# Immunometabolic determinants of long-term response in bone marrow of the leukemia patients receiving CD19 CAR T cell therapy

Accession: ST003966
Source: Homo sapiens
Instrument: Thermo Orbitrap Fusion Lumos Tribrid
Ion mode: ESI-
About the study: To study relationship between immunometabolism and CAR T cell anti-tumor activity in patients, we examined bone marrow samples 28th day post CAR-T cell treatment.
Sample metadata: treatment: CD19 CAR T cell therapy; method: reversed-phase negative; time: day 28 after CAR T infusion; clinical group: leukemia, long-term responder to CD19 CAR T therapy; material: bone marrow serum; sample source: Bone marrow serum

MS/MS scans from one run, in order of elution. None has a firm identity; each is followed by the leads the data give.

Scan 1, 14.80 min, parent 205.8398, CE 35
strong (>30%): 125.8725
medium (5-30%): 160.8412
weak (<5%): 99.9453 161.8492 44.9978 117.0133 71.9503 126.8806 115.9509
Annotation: Likely inorganic or metal-containing ion. Estimated probability 0.80.

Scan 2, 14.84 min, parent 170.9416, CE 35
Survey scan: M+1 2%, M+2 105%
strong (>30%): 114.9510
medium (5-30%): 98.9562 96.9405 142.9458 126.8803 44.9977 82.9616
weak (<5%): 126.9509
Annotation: Likely inorganic or metal-containing ion. Estimated probability 0.80.

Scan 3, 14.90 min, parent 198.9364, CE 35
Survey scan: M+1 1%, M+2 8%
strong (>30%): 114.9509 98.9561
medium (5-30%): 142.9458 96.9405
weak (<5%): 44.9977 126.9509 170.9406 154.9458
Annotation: Likely inorganic or metal-containing ion. Estimated probability 0.80.

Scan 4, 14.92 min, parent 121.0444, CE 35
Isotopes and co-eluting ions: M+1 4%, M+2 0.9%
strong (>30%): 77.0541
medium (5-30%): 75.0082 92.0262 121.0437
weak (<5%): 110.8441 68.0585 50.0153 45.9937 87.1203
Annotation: Precursor loses CO2 to 77.0541. No formula scored well. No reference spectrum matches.

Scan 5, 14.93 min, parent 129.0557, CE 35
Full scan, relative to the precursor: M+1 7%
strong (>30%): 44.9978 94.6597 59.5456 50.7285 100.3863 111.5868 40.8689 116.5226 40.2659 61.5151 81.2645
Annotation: Composition C6H9O3-; not identified further. A better scan would help confirm this. Much of the strong signal is not assigned to this ion.

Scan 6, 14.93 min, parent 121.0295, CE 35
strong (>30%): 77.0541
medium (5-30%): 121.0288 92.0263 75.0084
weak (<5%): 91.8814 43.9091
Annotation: Composition C7H5O2-; not identified further. Much of the strong signal is not assigned to this ion. The spectrum may be mixed.

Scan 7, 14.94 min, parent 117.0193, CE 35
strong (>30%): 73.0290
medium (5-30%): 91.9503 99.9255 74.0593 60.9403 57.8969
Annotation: C4H5O4-; most likely C4H6O4 as [M-H]-. No structure assigned. Much of the strong signal is not assigned to this ion. The spectrum may be mixed.

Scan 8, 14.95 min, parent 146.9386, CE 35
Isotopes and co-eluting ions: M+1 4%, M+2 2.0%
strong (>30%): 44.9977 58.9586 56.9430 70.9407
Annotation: Likely inorganic or metal-containing ion. Estimated probability 0.80.

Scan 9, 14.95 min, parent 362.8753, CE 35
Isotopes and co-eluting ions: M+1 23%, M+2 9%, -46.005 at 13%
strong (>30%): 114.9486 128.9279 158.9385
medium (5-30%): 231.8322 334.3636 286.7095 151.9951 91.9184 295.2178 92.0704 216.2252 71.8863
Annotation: Likely inorganic or metal-containing ion. Estimated probability 0.65.

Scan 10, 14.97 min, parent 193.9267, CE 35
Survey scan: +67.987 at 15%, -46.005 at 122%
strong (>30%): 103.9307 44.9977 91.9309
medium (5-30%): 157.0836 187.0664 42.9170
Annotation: Likely inorganic or metal-containing ion. A better scan would help confirm this. Estimated probability 0.78.

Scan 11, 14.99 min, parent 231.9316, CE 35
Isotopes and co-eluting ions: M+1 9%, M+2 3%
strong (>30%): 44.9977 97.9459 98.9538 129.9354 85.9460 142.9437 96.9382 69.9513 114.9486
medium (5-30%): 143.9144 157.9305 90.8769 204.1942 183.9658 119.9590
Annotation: Likely inorganic or metal-containing ion. Estimated probability 0.80.
